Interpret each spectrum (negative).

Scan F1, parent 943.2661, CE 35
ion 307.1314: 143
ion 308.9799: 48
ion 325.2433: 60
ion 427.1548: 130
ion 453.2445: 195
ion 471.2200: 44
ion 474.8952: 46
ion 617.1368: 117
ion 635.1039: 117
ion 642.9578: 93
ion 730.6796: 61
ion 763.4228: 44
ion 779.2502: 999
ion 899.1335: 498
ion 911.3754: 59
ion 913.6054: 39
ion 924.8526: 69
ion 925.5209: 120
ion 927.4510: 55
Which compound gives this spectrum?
Main product ions: 779.2502 C47H39O11-, 453.2445 C31H33O3-, 427.1548 C27H23O5-. Tentative composition C48H47O20-. RT = 3376 s

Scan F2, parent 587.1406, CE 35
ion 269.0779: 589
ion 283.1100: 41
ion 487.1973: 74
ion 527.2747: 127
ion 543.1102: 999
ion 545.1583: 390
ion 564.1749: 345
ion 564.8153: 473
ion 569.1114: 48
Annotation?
Tentative composition C28H27O14-. This ion alone may not settle the call. Some main peaks are unassigned, so the spectrum may be mixed. RT = 3468 s

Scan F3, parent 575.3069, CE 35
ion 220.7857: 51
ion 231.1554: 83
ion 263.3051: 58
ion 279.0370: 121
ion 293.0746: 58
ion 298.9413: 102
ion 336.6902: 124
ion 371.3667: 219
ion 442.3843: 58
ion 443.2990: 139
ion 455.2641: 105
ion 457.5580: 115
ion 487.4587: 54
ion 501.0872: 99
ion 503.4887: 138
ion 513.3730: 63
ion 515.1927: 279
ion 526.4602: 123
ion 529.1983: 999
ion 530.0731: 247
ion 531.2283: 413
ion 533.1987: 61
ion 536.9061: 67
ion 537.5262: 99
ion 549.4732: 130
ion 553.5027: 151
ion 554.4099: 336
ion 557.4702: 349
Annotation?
Main product ions: 455.2641 C24H39O8-, 279.0370 C9H11O10-. Tentative composition C28H47O12-. Some main peaks are unassigned, so the spectrum may be mixed. RT = 3962 s

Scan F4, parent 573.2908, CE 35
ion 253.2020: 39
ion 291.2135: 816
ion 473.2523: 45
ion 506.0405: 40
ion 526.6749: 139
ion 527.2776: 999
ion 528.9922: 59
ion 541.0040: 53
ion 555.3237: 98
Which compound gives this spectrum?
Tentative composition C28H45O12-. RT = 3807 s

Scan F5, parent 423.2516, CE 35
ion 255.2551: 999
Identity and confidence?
Tentative composition C20H40O7P-. RT = 3976 s

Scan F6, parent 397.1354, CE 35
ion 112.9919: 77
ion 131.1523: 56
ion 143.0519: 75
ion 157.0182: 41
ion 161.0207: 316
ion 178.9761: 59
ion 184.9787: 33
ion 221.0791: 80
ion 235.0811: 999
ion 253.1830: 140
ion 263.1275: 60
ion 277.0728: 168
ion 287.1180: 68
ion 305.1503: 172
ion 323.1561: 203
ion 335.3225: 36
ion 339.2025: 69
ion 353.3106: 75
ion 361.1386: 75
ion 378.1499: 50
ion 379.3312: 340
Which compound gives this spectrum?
Tentative composition C15H25O12-. Some main peaks are unassigned, so the spectrum may be mixed. RT = 3939 s

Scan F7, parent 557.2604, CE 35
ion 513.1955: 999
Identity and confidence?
Tentative composition C27H41O12-. The spectrum may be mixed. RT = 3732 s

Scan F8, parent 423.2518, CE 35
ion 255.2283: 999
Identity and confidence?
Tentative composition C20H40O7P-. RT = 4052 s

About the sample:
Listed for the study as a whole: Petroselinum crispum, blank sample
Acquired on: LTQ-FT (Thermo Fisher Scientific)
Sample metadata: tissue: shoot; cultivar: Paramount; organism: Petroselinum crispum; treatment: greenhouse grown, 34S labeled
Study: LC-MS analysis of parsley
